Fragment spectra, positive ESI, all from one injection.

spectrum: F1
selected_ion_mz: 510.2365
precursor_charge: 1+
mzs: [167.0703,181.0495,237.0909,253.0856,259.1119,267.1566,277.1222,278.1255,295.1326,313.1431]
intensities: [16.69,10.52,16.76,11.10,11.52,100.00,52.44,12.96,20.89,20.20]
annotation: ["C9H11O3+","C9H9O4+","C16H13O2+","C16H13O3+","C19H15O+",null,"C19H17O2+",null,null,"C19H21O4+"]
Likely formula C25H32O10 ([M+NH4]+, ion C25H36NO10+). Confidence 0.98. RT 2.3 min.

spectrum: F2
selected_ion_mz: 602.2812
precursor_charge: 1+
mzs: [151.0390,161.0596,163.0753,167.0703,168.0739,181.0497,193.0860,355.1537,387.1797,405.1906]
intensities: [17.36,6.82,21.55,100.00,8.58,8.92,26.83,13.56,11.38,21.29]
annotation: ["C8H7O3+","C10H9O2+","C10H11O2+","C9H11O3+",null,"C9H9O4+","C11H13O3+",null,null,"C22H29O7+"]
[M+NH4]+ of C28H40O13; a weak lead is COc1cc(CC(CO)C(COC2OC(CO)C(O)C(O)C2O)Cc2cc(OC)c(O)c(OC)c2)cc(OC)c1O or something close to it. Confidence 0.51. RT 2.5 min.
Possible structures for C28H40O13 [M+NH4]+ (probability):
  COc1cc(CC(CO)C(COC2OC(CO)C(O)C(O)C2O)Cc2cc(OC)c(O)c(OC)c2)cc(OC)c1O 0.23
  COCC(Cc1cc(OC)c(O)c(OC)c1)C(COC1OC(CO)C(O)C(O)C1O)Cc1cc(O)c(O)c(OC)c1 0.04
  COc1cc(CC(CO)C(CO)Cc2cc(OC)c(OC3OC(CO)C(O)C(O)C3O)c(OC)c2)cc(OC)c1O 0.03
  not listed 0.70

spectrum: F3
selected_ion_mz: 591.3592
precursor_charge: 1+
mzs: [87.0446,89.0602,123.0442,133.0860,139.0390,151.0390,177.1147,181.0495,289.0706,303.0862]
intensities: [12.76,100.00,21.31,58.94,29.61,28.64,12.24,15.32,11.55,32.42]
annotation: ["C4H7O2+","C4H9O2+","C7H7O2+",null,"C7H7O3+","C8H7O3+",null,"C9H9O4+",null,null]
[M+H]+ of C26H54O14; probably HO-PEG13-OH, OCCOCCOCCOCCOCCOCCOCCOCCOCCOCCOCCOCCOCCO or a near isomer. Confidence 0.77. RT 2.5 min.
Possible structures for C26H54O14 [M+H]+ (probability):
  HO-PEG13-OH, OCCOCCOCCOCCOCCOCCOCCOCCOCCOCCOCCOCCOCCO 0.40
  not listed 0.60

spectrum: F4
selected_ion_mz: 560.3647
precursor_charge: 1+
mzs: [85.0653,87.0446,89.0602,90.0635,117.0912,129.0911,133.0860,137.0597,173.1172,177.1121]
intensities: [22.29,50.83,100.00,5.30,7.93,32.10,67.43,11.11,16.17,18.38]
annotation: ["C5H9O+","C4H7O2+","C4H9O2+",null,"C6H13O2+","C7H13O2+",null,"C8H9O2+","C9H17O3+","C8H17O4+"]
Tentatively C=CCOCCOCCOCCOCCOCCOCCOCCOCCOCCOCCOCCO (C25H50O12, [M+NH4]+). Confidence 0.61. RT 3.0 min.
Possible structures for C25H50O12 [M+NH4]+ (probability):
  C=CCOCCOCCOCCOCCOCCOCCOCCOCCOCCOCCOCCO 0.61
  not listed 0.39

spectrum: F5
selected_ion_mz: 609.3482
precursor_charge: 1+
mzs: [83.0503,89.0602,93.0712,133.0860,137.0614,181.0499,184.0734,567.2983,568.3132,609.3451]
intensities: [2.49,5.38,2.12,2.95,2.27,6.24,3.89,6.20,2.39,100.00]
Fragments with one fitting formula: 89.0602 C4H9O2+. Commonly read as 89.0602 (polyethylene glycol unit), though other structures fit. No confident formula. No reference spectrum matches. RT 3.1 min.

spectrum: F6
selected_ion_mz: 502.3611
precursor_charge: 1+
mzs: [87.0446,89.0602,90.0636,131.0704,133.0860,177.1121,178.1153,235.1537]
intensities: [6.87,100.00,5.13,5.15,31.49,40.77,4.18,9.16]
annotation: ["C4H7O2+","C4H9O2+",null,"C6H11O3+",null,"C8H17O4+",null,"C11H23O5+"]
Likely formula C23H48O10 ([M+NH4]+, ion C23H52NO10+). This scan alone may not settle the call. Confidence 0.74. RT 3.2 min.
Possible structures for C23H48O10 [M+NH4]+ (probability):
  CC(CO)OCC(C)OCC(C)OCC(C)OCC(C)OCCOCCOCCOCCO (in silico) 0.06
  CC(O)COC(C)COC(C)COC(C)COC(C)COCCOCCOCCOCCO (in silico) 0.06
  not listed 0.88

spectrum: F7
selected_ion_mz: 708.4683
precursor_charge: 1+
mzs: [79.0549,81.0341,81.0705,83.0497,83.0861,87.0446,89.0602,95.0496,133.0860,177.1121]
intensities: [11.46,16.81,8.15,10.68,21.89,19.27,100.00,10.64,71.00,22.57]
annotation: ["C6H7+","C5H5O+","C6H9+","C5H7O+","C6H11+","C4H7O2+",null,"C6H7O+",null,null]
Ion formula probably C39H66NO10+. Confidence 0.60. RT 3.3 min.

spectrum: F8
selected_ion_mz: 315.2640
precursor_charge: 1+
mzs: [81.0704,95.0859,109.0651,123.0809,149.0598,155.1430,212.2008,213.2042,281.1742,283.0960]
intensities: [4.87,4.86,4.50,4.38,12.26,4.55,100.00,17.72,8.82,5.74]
annotation: ["C6H9+","C7H11+","C7H9O+","C8H11O+","C9H9O2+","C10H19O+","C13H26NO+",null,null,null]
Tentatively 2-[3-(decanoylamino)propyl-dimethylazaniumyl]acetate, CCCCCCCCCC(=O)NCCC[N+](C)(C)CC(=O)[O-] (C17H34N2O3, [M+H]+). Confidence 0.65. RT 3.7 min.
Possible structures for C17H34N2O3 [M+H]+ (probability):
  2-[3-(decanoylamino)propyl-dimethylazaniumyl]acetate, CCCCCCCCCC(=O)NCCC[N+](C)(C)CC(=O)[O-] 0.65
  not listed 0.35

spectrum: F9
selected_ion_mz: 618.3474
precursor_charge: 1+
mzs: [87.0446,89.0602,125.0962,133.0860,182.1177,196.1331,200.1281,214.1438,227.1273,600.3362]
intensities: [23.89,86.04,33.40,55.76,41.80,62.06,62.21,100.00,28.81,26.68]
Neutral losses: H2O to 600.3362. Formula candidates: C30H52NO12+ 0.81. If C30H52NO12+: main product ions: 600.3362 C30H50NO11+, 227.1273 C12H19O4+, 214.1438 C11H20NO3+, 200.1281 C10H18NO3+, 196.1331 C11H18NO2+, 182.1177 C10H16NO2+, 125.0962 C8H13O+, 89.0602 C4H9O2+, 87.0446 C4H7O2+. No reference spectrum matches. RT 4.1 min.

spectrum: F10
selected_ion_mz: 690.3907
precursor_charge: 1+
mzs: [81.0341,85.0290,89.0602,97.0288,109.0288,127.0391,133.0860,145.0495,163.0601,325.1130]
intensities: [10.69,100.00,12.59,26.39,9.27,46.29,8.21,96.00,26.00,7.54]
annotation: ["C5H5O+","C4H5O2+","C4H9O2+","C5H5O2+","C6H5O2+","C6H7O3+",null,"C6H9O4+","C6H11O5+","C12H21O10+"]
[M+NH4]+ of C30H56O16; a weak lead is CCCCCCCCCCCCOC1OC(CO)C(OC2OC(CO)C(OC3OC(CO)C(O)C(O)C3O)C(O)C2O)C(O)C1O or something close to it. Confidence 0.52. RT 4.2 min.
Possible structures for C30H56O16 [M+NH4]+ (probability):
  CCCCCCCCCCCCOC1OC(CO)C(OC2OC(CO)C(OC3OC(CO)C(O)C(O)C3O)C(O)C2O)C(O)C1O 0.20
  CCCCCCCCCCCCOC1OC(CO)C(O)C(OC2OC(CO)C(O)C(OC3OC(CO)C(O)C(O)C3O)C2O)C1O 0.06
  not listed 0.74

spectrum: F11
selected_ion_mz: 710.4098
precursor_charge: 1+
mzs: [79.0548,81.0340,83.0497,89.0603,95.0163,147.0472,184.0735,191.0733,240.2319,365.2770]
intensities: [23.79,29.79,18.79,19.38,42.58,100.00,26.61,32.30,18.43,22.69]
Fragments with one fitting formula: 89.0603 C4H9O2+, 83.0497 C5H7O+, 81.0340 C5H5O+, 79.0548 C6H7+. Commonly read as 89.0603 (polyethylene glycol unit), though other structures fit. No confident formula. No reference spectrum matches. RT 4.3 min.

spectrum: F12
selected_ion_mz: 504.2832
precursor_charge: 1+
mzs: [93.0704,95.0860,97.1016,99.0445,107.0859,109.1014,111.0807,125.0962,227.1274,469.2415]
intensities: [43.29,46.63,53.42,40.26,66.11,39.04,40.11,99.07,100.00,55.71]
Fragments with one fitting formula: 125.0962 C8H13O+, 111.0807 C7H11O+, 109.1014 C8H13+, 107.0859 C8H11+, 99.0445 C5H7O2+, 97.1016 C7H13+, 95.0860 C7H11+, 93.0704 C7H9+. No confident formula. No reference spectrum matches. RT 4.3 min.

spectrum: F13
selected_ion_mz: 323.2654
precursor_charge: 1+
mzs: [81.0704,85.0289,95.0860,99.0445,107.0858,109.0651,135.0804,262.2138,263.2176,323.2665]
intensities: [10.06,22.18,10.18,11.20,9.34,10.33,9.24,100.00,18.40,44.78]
annotation: ["C6H9+","C4H5O2+","C7H11+","C5H7O2+","C8H11+","C7H9O+","C9H11O+","C15H29NNaO+",null,"C17H36N2NaO2+ precursor"]
[M+Na]+ of C17H36N2O2; a weak lead is lauramidopropyl dimethylamine oxide, CCCCCCCCCCCC(=O)NCCC[N+](C)(C)[O-] or something close to it. Another ion of the same compound would help confirm this. Confidence 0.66. RT 4.4 min.

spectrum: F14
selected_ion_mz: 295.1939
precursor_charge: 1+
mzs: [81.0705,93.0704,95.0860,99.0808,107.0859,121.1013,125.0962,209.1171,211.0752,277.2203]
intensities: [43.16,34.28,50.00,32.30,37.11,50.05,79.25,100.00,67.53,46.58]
Fragments with one fitting formula: 121.1013 C9H13+, 107.0859 C8H11+, 95.0860 C7H11+, 93.0704 C7H9+, 81.0705 C6H9+. No confident formula. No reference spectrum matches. RT 4.4 min.

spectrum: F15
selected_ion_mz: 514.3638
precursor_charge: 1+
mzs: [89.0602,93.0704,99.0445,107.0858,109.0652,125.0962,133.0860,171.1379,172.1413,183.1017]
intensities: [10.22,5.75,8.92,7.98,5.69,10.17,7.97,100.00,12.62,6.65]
Fragments with one fitting formula: 125.0962 C8H13O+, 109.0652 C7H9O+, 107.0858 C8H11+, 99.0445 C5H7O2+, 93.0704 C7H9+, 89.0602 C4H9O2+. Formula candidates: C30H48N3O4+ 0.37. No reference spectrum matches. RT 4.6 min.

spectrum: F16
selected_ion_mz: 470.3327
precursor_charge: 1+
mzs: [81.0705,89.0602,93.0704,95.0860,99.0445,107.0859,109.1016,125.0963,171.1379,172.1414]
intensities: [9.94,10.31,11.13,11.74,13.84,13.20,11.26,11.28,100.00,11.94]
annotation: ["C6H9+","C4H9O2+","C7H9+","C7H11+","C5H7O2+","C8H11+","C8H13+","C8H13O+","C10H19O2+",null]
Tentatively CCCCCCCC(=O)OCCOCCOCCOCCOCCOCCOCCO (C22H44O9, [M+NH4]+). Confidence 0.56. RT 4.6 min.
Possible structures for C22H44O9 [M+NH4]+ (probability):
  CCCCCCCC(=O)OCCOCCOCCOCCOCCOCCOCCO 0.56
  not listed 0.44

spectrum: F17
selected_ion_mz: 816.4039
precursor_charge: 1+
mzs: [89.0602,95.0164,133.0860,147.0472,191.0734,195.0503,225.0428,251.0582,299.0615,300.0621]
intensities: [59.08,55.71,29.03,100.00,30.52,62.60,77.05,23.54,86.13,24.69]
Fragments with one fitting formula: 89.0602 C4H9O2+. Commonly read as 89.0602 (polyethylene glycol unit), though other structures fit. No confident formula. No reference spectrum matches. RT 4.6 min.

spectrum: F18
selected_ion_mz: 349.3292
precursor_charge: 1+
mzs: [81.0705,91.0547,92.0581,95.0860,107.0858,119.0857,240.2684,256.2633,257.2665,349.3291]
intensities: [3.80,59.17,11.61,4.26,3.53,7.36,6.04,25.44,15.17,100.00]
Likely formula C23H42NO ([M]+, ion C23H42NO+). What was isolated is the M+1 isotope of that ion. Confidence 0.82. RT 4.7 min.

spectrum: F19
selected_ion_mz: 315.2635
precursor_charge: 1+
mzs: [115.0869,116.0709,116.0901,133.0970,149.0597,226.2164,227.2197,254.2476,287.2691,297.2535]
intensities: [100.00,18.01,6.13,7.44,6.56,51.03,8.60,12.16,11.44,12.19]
annotation: ["C5H11N2O+","C5H10NO2+",null,null,"C9H9O2+","C14H28NO+",null,"C16H32NO+","C16H35N2O2+","C17H33N2O2+"]
Likely formula C17H34N2O3 ([M+H]+, ion C17H35N2O3+). Confidence 0.89. RT 4.7 min.

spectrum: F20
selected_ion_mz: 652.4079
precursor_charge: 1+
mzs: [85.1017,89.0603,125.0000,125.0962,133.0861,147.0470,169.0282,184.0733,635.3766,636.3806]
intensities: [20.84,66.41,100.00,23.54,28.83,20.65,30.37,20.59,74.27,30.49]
Fragments with one fitting formula: 125.0962 C8H13O+, 89.0603 C4H9O2+, 85.1017 C6H13+. Commonly read as 89.0603 (polyethylene glycol unit), though other structures fit. No confident formula. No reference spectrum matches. RT 4.9 min.

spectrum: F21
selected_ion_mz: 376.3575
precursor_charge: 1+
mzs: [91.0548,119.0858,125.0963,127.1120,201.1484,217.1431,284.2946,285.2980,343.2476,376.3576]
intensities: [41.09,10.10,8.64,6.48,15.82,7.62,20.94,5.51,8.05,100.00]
annotation: ["C7H7+","C9H11+","C8H13O+","C8H15O+",null,null,"C18H38NO+",null,null,"C25H46NO+ precursor"]
Ion formula probably C25H46NO+. Confidence 0.78. RT 5.0 min.

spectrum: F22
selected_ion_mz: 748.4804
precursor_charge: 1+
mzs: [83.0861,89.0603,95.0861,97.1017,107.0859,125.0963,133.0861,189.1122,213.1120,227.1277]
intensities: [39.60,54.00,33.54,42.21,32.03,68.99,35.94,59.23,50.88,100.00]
annotation: ["C6H11+","C4H9O2+","C7H11+","C7H13+","C8H11+","C8H13O+",null,"C9H17O4+","C11H17O4+","C12H19O4+"]
Ion formula probably C38H70NO13+. This scan alone may not settle the call. Confidence 0.71. RT 5.0 min.

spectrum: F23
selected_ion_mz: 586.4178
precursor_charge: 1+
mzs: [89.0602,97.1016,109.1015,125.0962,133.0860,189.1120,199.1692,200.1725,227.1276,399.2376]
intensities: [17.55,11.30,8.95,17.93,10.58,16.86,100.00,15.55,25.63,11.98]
annotation: ["C4H9O2+","C7H13+","C8H13+","C8H13O+",null,"C9H17O4+","C12H23O2+",null,"C12H19O4+",null]
Likely CCCCCCCCCC(=O)OCCOCCOCCOCCOCCOCCOCCOCCOCCO (C28H56O11, [M+NH4]+). Likely class: Fatty Acyls. Confidence 0.74. RT 5.1 min.
Possible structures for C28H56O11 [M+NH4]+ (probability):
  CCCCCCCCCC(=O)OCCOCCOCCOCCOCCOCCOCCOCCOCCO 0.74
  not listed 0.26

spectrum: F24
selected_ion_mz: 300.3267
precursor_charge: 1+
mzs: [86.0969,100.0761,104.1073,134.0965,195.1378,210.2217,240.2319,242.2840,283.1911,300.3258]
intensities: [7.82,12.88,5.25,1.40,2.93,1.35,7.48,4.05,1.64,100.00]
Fragments with one fitting formula: 104.1073 C5H14NO+, 100.0761 C5H10NO+, 86.0969 C5H12N+. Commonly read as 104.1073 (choline), 86.0969 (leucine or isoleucine immonium), though other structures fit. No confident formula. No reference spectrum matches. RT 5.1 min.

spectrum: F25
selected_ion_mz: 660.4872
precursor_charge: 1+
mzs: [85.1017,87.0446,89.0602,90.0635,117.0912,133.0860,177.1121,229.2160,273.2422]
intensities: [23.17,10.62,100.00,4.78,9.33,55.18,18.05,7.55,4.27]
annotation: ["C6H13+","C4H7O2+","C4H9O2+",null,"C6H13O2+",null,"C8H17O4+","C14H29O2+","C16H33O3+"]
[M+NH4]+ of C32H66O12; a weak lead is CCCCCCCCCCOCCOCCOCCOCCOCCOCCOCCOCCOCCOCCOCCO or something close to it. Confidence 0.52. RT 5.3 min.
Possible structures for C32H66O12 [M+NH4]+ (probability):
  CCCCCCCCCCOCCOCCOCCOCCOCCOCCOCCOCCOCCOCCOCCO 0.29
  not listed 0.71

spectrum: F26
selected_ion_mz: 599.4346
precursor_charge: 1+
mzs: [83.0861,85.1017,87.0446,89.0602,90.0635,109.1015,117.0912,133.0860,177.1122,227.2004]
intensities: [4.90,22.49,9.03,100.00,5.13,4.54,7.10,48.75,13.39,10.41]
annotation: ["C6H11+","C6H13+","C4H7O2+","C4H9O2+",null,"C8H13+","C6H13O2+",null,"C8H17O4+","C14H27O2+"]
[M+H]+ of C30H62O11; a weak lead is CCCCCCCCCCOCCOCCOCCOCCOCCOCCOCCOCCOCCOCCO or something close to it. Likely class: Organooxygen compounds. This scan alone may not settle the call. Confidence 0.53. RT 5.3 min.
Possible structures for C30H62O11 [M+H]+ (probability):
  CCCCCCCCCCOCCOCCOCCOCCOCCOCCOCCOCCOCCOCCO 0.53
  not listed 0.47

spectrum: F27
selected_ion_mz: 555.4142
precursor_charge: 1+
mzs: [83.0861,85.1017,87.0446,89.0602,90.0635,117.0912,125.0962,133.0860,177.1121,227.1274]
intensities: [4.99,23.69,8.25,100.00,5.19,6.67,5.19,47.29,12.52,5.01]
annotation: ["C6H11+","C6H13+","C4H7O2+",null,null,"C6H13O2+","C8H13O+",null,null,"C12H19O4+"]
Ion formula probably C29H55N4O6+. The call may need more than this one scan. Confidence 0.67. RT 5.3 min.

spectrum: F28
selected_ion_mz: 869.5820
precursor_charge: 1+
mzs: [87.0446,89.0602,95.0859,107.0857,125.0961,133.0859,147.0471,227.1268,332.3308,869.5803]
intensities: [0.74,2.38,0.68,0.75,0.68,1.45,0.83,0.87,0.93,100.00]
annotation: ["C4H7O2+","C4H9O2+","C7H11+","C8H11+","C8H13O+",null,null,null,null,"C42H86NaO16+ precursor"]
Likely formula C42H86O16 ([M+Na]+, ion C42H86NaO16+). Another ion of the same compound would help confirm this. Confidence 0.86. RT 5.4 min.

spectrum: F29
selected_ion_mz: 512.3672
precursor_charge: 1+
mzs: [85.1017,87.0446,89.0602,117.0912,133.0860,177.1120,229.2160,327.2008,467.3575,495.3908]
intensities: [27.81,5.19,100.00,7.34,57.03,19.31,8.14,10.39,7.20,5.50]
Fragments with one fitting formula: 117.0912 C6H13O2+, 89.0602 C4H9O2+, 87.0446 C4H7O2+, 85.1017 C6H13+. Commonly read as 89.0602 (polyethylene glycol unit), though other structures fit. No confident formula. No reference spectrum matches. RT 5.5 min.

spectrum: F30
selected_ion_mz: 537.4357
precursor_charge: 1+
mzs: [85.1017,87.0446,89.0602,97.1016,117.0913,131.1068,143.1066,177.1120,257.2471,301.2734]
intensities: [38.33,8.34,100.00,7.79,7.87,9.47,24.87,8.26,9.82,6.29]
annotation: ["C6H13+","C4H7O2+",null,"C7H13+","C6H13O2+","C7H15O2+","C8H15O2+",null,"C16H33O2+","C18H37O3+"]
Likely formula C29H60O8 ([M+H]+, ion C29H61O8+). Confidence 0.85. RT 5.8 min.
Possible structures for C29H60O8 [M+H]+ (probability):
  CCCCCCCCCCCCOCCOCCOCCOCCOCCOCCOCCOC(C)C 0.11
  CCCCCCCCCCCCOCCOCCOCCOCCOCCCCCOCCOCCO 0.10
  CCCCCCCCCCCCOCC(C)OCC(C)OCC(C)OCCOCCOCCOCCO 0.04
  not listed 0.75

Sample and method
Source given for the study: environmental samples
Acquired on: Q-Exactive
Preparation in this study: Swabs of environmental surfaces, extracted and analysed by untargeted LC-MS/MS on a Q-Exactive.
Material: environmental swab
Setting: human habitat
Dataset: MS Human Habitat Group 2
